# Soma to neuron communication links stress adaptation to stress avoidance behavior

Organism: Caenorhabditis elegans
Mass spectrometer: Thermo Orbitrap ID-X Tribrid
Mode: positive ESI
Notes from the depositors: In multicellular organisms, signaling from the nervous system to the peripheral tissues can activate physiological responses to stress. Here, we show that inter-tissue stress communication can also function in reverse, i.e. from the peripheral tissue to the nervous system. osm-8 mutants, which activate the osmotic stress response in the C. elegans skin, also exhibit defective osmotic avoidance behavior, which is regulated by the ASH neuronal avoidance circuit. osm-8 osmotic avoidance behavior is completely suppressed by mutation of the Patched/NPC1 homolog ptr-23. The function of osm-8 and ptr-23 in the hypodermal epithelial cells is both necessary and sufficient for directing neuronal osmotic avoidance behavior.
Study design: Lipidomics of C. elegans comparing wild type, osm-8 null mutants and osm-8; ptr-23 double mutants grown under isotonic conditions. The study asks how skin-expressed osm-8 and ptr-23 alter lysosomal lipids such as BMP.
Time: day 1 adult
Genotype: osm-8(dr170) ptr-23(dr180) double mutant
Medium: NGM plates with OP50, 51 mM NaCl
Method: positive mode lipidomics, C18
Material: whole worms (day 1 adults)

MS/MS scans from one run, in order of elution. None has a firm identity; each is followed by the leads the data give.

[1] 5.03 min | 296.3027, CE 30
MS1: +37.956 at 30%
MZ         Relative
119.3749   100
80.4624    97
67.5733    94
Ion formula probably C20H39O+. The selected precursor is its M+1 isotope peak.

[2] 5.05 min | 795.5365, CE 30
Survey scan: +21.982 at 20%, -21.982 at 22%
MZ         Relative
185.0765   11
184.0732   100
Tentatively the lipid PC 36:6;O (C44H76NO9P, [M+H]+). The selected precursor is its M+1 isotope peak.

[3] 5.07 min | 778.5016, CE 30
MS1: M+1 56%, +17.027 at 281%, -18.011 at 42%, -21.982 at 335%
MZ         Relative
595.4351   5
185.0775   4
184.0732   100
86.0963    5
Probably PS O-37:7, C43H72NO9P, as [M+H]+. This scan alone may not settle the call.
Fragment ions: 86.0963: C5H12N+; 184.0732: C5H15NO4P+; 595.4351: C38H59O5+

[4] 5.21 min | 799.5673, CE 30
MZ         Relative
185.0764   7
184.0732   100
Probably PC 36:4;O, C44H80NO9P, as [M+H]+. The selected precursor is its M+1 isotope peak. The spectrum may be mixed.

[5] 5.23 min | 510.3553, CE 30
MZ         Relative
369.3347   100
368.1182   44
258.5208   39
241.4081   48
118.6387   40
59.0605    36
Ion formula C25H53NO7P+; adduct and structure open. Much of the strong signal is not assigned to this ion. The spectrum may be mixed.

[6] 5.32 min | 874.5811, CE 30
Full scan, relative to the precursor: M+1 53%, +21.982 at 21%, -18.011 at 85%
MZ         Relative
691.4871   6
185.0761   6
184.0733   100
[M+H]+ of C46H84NO12P; a weak lead is CCCCCCCCC=CCCCCCCCC(=O)OCC(COP(=O)([O-])OCC[N+](C)(C)C)OC(=O)CCCCC(=O)CC1C(O)CC(O)C1C=CC(O)CCCCC or something close to it.
Fragment ions: 184.0733: C5H15NO4P+

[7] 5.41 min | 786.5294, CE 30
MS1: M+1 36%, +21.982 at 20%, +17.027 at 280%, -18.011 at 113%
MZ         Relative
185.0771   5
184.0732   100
Ion formula probably C42H77NO10P+.
Fragment ions: 184.0732: C5H15NO4P+

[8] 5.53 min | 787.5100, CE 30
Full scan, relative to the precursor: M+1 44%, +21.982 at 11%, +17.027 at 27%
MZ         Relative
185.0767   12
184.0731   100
Ion formula probably C45H73NO8P+.

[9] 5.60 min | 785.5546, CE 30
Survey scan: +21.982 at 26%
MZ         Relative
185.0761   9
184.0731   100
Ion formula probably C43H79NO9P+.

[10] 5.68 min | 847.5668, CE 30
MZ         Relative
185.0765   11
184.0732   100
Probably PC 40:8;O, C48H80NO9P, as [M+H]+. The selected precursor is its M+1 isotope peak. The spectrum may be mixed.

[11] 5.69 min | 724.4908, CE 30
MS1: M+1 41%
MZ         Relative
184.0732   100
Probably PC 32:5, C40H70NO8P, as [M+H]+.
Fragment ions: 184.0732: C5H15NO4P+

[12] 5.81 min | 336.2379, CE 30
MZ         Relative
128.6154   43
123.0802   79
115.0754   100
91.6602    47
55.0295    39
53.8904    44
Ion formula C16H34NO6+; adduct and structure open. This scan alone may not settle the call. The spectrum may be mixed.
Fragment ions: 115.0754: C6H11O2+; 123.0802: C8H11O+

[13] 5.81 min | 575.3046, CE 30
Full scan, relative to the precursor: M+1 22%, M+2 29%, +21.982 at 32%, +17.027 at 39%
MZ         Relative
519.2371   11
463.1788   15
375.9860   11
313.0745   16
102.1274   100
Tentative formulas, best first: C22H48N4O11P+ (73% of fragment height). Low-mass fragments fit 102.1274 C6H16N+.

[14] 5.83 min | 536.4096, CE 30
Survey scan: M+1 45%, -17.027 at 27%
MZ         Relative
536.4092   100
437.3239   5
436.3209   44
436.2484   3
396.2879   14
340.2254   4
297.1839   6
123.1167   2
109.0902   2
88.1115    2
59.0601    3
Tentative formulas, best first: C35H54NO3+ (62% of fragment height). Assuming C35H54NO3+: fragments: 436.3209 C29H42NO2+, 396.2879 C26H38NO2+, 297.1839 C20H25O2+, 123.1167 C9H15+, 88.1115 C5H14N+.

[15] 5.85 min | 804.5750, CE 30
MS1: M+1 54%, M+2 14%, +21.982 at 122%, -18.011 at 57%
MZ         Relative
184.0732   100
Ion formula probably C43H83NO10P+.
Fragment ions: 184.0732: C5H15NO4P+
